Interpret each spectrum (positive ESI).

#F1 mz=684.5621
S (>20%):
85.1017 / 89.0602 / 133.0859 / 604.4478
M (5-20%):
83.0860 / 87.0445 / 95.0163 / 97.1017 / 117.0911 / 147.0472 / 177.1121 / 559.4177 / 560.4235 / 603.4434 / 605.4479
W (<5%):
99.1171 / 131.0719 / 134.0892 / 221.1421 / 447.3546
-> Main product ions: 117.0911 C6H13O2+, 99.1171 C7H15+, 97.1017 C7H13+, 87.0445 C4H7O2+, 85.1017 C6H13+, 83.0860 C6H11+. Ion C36H78NO10+, likely [M+NH4]+ of C36H74O10; structure open. Eluted at 6.3 min.
Structure candidates for C36H74O10 [M+NH4]+, most likely first: 0.44 CCCCCCCCCCCCCCCCCCOCCOCCOCCOCCOCCOCCOCCOCCOCCO; 0.56 not listed

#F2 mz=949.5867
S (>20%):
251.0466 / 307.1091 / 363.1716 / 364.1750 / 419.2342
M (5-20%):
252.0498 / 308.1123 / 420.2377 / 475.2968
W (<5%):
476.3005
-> Assigned ions: 307.1091 C16H20O4P+, 251.0466 C12H12O4P+. Ion formula probably C56H87O8P2+. Eluted at 6.4 min.
Structure candidates for C28H43O4P [2M+H]+, most likely first: 0.30 bis(2,4-ditert-butylphenyl) hydrogen phosphate, CC(C)(C)c1ccc(OP(=O)(O)Oc2ccc(C(C)(C)C)cc2C(C)(C)C)c(C(C)(C)C)c1; 0.70 not listed

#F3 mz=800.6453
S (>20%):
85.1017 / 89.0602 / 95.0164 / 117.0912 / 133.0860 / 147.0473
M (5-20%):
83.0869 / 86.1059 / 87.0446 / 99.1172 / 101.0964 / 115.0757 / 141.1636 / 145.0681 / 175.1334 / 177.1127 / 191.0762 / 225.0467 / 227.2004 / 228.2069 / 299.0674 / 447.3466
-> Fragments with one fitting formula: 141.1636 C10H21+, 117.0912 C6H13O2+, 89.0602 C4H9O2+, 87.0446 C4H7O2+, 85.1017 C6H13+. Eluted at 6.4 min.

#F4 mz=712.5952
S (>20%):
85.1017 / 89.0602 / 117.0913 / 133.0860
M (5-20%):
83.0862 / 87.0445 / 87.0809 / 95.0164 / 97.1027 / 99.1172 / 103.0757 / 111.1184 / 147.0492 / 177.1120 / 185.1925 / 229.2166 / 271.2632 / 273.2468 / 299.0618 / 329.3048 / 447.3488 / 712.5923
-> Fragment formulas: 117.0913 C6H13O2+, 87.0445 C4H7O2+, 85.1017 C6H13+. Ion formula probably C38H82NO10+. Eluted at 6.4 min.
Structure candidates for C38H78O10 [M+NH4]+, most likely first: 0.22 CCCCCCCCCCCCCCOCC(C)OCC(C)OCC(C)OCC(C)OCC(C)OCC(C)OCCOCCOCCO; 0.04 CCCCCCCCCCCCCCCOCC(C)OCC(C)OCC(C)OCC(C)OCC(C)OCCOCCOCCOCCO; 0.74 not listed

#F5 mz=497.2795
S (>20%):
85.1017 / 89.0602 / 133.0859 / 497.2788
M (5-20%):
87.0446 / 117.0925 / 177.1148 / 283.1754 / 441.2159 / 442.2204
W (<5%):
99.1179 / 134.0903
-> Mass differences fit C4H8 to 441.2159. Composition C28H43NaO4P+; not identified further. Another ion of the same compound would help confirm this. Eluted at 6.4 min.

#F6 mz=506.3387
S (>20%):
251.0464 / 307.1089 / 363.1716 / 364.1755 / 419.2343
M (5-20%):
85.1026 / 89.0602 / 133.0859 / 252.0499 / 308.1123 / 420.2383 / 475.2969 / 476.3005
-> Mass differences fit CH5N to 475.2969. Fragments with one fitting formula: 89.0602 C4H9O2+. Candidate ion formulas, none certain: C29H49NO4P+ (63% of fragment height). Eluted at 6.5 min.

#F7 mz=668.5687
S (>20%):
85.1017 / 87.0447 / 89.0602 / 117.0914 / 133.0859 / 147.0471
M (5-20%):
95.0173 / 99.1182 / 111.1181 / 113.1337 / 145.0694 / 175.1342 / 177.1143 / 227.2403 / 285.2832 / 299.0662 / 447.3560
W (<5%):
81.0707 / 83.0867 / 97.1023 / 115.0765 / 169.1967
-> Fragments with one fitting formula: 117.0914 C6H13O2+, 89.0602 C4H9O2+, 87.0447 C4H7O2+, 85.1017 C6H13+. Eluted at 6.6 min.

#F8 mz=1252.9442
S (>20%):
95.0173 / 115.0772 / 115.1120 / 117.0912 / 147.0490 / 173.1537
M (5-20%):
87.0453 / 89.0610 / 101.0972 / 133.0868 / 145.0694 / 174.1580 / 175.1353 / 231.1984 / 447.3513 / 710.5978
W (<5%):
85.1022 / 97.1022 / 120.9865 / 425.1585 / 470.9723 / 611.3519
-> Fragments with one fitting formula: 117.0912 C6H13O2+, 115.1120 C7H15O+. Eluted at 6.8 min.

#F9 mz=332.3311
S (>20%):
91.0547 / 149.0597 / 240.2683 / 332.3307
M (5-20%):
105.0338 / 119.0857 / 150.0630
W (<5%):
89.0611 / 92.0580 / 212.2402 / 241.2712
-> Fragment formulas: 240.2683 C16H34N+, 119.0857 C9H11+, 91.0547 C7H7+. Composition C23H42N+; not identified further. Eluted at 6.8 min.

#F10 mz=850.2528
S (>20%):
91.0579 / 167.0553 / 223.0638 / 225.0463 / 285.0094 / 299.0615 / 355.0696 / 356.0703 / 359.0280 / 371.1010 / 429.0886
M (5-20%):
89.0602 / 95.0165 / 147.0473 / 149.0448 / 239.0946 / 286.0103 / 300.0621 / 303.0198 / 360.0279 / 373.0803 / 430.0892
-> Reads as siloxane background ion. Eluted at 6.8 min.

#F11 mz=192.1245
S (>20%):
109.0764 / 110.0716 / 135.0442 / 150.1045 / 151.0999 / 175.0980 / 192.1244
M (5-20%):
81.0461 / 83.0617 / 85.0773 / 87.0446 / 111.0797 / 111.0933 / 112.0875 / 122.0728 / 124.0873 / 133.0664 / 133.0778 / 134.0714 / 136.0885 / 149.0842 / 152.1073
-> Mass differences fit NH3 to 175.0980. Composition C9H14N5+; not identified further. This scan alone may not settle the call. Eluted at 6.8 min.

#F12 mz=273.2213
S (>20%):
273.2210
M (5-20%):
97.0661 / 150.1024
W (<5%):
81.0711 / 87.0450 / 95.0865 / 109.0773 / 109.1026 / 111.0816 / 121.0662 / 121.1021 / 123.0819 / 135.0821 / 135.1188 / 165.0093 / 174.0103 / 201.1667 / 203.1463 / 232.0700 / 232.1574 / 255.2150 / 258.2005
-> Ion C19H29O+, likely [M+H]+ of C19H28O; structure open. Eluted at 6.9 min.

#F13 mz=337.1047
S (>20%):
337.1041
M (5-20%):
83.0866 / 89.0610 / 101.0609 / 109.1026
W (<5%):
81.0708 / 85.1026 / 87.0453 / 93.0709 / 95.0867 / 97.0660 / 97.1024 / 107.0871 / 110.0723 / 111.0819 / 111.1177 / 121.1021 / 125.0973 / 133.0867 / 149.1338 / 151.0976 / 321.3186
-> Ion formula probably C18H18NaO5+. Eluted at 7.0 min.

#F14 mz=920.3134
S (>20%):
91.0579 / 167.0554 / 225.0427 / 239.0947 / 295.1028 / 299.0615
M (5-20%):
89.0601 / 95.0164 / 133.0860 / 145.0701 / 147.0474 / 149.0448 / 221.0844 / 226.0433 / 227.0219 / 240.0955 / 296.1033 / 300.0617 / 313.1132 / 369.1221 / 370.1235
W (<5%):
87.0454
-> Reads as siloxane background ion. Eluted at 7.0 min.

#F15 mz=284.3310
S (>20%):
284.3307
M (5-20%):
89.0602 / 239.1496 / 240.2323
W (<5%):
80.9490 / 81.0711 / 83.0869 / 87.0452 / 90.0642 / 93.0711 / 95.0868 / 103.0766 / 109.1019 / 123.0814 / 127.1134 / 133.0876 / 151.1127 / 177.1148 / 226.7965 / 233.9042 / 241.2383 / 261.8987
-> Ion formula probably C19H42N+. This spectrum alone may not be enough to confirm it. Eluted at 7.0 min.

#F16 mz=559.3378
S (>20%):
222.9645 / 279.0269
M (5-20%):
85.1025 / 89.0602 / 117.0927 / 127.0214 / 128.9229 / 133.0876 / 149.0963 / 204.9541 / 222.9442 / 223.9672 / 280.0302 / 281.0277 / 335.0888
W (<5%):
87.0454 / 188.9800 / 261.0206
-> Fragments with one fitting formula: 149.0963 C10H13O+, 89.0602 C4H9O2+. Eluted at 7.1 min.

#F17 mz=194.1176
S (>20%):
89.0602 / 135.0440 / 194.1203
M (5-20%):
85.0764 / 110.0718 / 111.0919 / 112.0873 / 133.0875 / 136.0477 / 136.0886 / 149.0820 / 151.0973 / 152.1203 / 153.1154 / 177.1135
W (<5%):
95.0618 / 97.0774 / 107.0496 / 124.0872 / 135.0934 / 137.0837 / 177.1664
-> Mass differences fit C3H9N to 135.0440. Fragments with one fitting formula: 107.0496 C7H7O+, 89.0602 C4H9O2+, 85.0764 C4H9N2+. Eluted at 7.1 min.

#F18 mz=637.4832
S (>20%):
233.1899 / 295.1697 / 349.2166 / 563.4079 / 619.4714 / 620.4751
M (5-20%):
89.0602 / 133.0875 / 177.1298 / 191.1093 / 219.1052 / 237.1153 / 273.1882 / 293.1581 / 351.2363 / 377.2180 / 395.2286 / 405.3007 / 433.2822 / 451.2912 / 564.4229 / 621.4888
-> Mass differences fit H2O to 619.4714. Fragments with one fitting formula: 89.0602 C4H9O2+. Eluted at 7.1 min.

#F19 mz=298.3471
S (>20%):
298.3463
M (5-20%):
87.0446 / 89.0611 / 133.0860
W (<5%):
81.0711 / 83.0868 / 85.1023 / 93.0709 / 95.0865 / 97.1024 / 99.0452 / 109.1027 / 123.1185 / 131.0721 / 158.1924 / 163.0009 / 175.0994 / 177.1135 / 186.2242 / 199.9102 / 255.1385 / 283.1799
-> Fragments with one fitting formula: 87.0446 C4H7O2+. Eluted at 7.2 min.

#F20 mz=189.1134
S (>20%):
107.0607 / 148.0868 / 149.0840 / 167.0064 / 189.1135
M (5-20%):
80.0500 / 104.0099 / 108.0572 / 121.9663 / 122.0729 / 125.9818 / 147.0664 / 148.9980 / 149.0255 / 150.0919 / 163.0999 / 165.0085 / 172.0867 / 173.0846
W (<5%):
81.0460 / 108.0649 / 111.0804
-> Ion formula probably C10H13N4+. Eluted at 7.2 min.

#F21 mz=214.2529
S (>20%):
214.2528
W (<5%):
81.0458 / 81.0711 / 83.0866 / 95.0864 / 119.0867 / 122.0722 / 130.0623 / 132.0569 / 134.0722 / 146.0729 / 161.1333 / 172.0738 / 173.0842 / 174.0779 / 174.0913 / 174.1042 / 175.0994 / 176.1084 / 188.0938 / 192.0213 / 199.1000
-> Ion formula probably C14H32N+. Eluted at 7.2 min.

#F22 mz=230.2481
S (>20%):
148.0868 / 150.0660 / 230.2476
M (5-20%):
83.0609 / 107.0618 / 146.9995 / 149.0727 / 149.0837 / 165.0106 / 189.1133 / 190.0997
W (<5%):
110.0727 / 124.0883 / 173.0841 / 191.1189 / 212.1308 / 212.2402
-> Ion formula probably C14H32NO+. This scan alone may not settle the call. Some main peaks are unassigned, so the spectrum may be mixed. Eluted at 7.2 min.

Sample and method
Source given for the study: environmental samples
MS platform: Q-Exactive
Preparation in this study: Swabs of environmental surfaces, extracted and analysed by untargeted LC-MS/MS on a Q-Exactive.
Material: environmental swab
Setting: human habitat
Project: MS Human Habitat Group 2
Accession: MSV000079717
